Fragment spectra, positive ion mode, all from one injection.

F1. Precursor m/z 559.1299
# MAJOR (above 20% of base peak)
559.128 [C26H25ClN6NaO3S+ (precursor)]
# MODERATE (5-20%)
223.047, 224.047, 225.025 [C10H10ClN2S+], 225.041, 226.026, 227.023, 284.996, 286.992, 299.049, 300.051, 301.048, 355.059, 356.059, 357.057, 358.057
# MINOR (below 5%)
73.012 [C3H5S+], 228.025, 266.986, 268.980 [C13H7ClNaOS+], 281.037, 282.039, 283.038, 285.999, 302.048, 359.054, 361.021 [C15H7ClN6NaO2+], 374.088
Call: Best ion formula, uncertain: C26H25ClN6NaO3S+. This scan alone may not settle the call. tR 372 s.
Possible structures for C26H25ClN6O3S [M+Na]+ (probability): N#CCCN(C1CCCC1)S(=O)(=O)c1ccc(Nc2ncc3c(n2)-c2ccc(Cl)cc2NC(=O)C3)cc1, p=0.08 | [C-]#[N+]CCN(C1CCCC1)S(=O)(=O)c1ccc(Nc2ncc3c(n2)-c2ccc(Cl)cc2NC(=O)C3)cc1, p=0.03 | none of these, p=0.89

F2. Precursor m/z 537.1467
# MAJOR (above 20% of base peak)
223.046, 225.027, 284.996, 299.048, 355.060, 356.061, 357.059 [C19H16ClNO2S+•]
# MODERATE (5-20%)
73.012, 91.024, 224.044, 266.985, 281.039, 285.996, 286.994, 300.050, 301.047, 303.010, 371.091, 372.095, 373.083 [C13H18ClN6O3S+]
# MINOR (below 5%)
167.030, 207.012, 268.965, 282.036 [C13H13ClNO2S+], 297.069, 358.050, 359.017, 497.277
Call: Best ion formula, uncertain: C26H26ClN6O3S+. Another ion of the same compound would help confirm this. tR 373 s.

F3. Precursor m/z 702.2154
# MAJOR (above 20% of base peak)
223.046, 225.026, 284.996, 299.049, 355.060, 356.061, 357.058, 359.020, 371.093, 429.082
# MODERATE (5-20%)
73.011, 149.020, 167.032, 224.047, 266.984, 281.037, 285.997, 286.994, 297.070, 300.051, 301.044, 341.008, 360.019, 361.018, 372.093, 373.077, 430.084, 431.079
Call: Unassigned. tR 414 s.

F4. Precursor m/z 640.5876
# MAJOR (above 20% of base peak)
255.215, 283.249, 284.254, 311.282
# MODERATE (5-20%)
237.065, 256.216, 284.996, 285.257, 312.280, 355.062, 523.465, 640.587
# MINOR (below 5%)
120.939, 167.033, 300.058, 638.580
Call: Best ion formula, uncertain: C39H78NO5+. tR 430 s.

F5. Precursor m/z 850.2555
# MAJOR (above 20% of base peak)
284.995 [C6H7NO12+•], 299.049, 355.060, 356.061, 359.019, 371.092 [C23H15O5+]
# MODERATE (5-20%)
73.012, 149.020, 167.031, 223.046 [C7H11O8+], 225.026, 281.036 [C5H13O13+], 285.997, 297.069, 300.051, 301.046, 341.008, 357.059, 360.019 [C12H10NO12+], 361.016, 372.092 [C15H18NO10+], 373.081, 429.082 [C21H17O10+], 430.081, 431.080, 445.112 [C22H21O10+]
# MINOR (below 5%)
224.046, 342.008
Call: Best ion formula, uncertain: C42H44NO18+. Another ion of the same compound would help confirm this. tR 455 s.

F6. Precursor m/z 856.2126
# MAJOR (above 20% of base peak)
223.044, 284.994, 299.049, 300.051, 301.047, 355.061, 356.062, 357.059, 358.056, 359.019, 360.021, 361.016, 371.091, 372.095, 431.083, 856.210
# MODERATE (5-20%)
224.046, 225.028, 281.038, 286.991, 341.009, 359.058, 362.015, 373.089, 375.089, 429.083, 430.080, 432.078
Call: Best ion formula, uncertain: C42H40NaO18+. What was isolated is the M+1 isotope of that ion. tR 458 s.

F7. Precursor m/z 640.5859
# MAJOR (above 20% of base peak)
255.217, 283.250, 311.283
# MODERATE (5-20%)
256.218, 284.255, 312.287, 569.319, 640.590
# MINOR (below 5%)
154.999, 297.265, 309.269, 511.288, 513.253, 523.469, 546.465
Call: Best ion formula, uncertain: C39H78NO5+. tR 468 s.

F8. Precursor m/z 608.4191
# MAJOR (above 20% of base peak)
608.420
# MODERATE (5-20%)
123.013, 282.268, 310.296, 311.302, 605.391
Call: Best ion formula, uncertain: C31H64NO6P2+. This scan alone may not settle the call. tR 475 s.

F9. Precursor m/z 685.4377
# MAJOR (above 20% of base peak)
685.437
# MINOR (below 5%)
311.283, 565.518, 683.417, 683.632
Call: The ion is C42H63NaO4P+. Another ion of the same compound would help confirm this. tR 494 s.

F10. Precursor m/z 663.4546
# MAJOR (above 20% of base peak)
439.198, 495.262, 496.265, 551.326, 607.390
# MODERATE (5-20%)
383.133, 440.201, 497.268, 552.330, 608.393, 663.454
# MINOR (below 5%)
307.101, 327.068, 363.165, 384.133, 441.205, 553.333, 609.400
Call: The ion is C42H64O4P+. This scan alone may not settle the call. tR 501 s.

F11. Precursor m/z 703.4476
# MAJOR (above 20% of base peak)
439.198, 495.262 [C28H41NaO4P+], 551.328 [C34H48O4P+], 607.392 [C38H56O4P+ loss of C4H9NaO], 663.457
# MODERATE (5-20%)
496.265, 552.333, 608.393, 701.408
# MINOR (below 5%)
225.027, 355.060, 664.452
Call: Best ion formula, uncertain: C42H65NaO5P+. tR 505 s.

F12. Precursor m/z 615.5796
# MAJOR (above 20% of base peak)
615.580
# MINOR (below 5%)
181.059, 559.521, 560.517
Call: Likely inorganic or metal-containing ion. This scan alone may not settle the call. tR 529 s.

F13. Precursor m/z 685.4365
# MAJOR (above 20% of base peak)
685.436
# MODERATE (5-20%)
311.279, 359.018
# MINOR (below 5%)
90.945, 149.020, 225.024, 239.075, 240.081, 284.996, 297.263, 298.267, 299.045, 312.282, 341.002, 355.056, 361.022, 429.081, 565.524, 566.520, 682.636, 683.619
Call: Best ion formula, uncertain: C42H63NaO4P+. Another ion of the same compound would help confirm this. tR 530 s.

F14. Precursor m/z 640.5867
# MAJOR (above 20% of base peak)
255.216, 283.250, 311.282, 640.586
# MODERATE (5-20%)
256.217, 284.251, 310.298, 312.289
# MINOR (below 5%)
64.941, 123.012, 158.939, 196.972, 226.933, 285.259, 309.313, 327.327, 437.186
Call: Best ion formula, uncertain: C39H78NO5+. tR 538 s.

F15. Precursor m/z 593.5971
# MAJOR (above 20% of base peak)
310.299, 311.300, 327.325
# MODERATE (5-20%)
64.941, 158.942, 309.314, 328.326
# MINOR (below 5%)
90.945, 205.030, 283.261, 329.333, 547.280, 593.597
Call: Candidate ion formulas, none certain: C38H77N2O2+ (score 0.18, explains 35%). tR 544 s.

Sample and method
Acquired on: impact HD
Run details: run type: pooled QC
Data set: Human Skin Microbiome Isolates
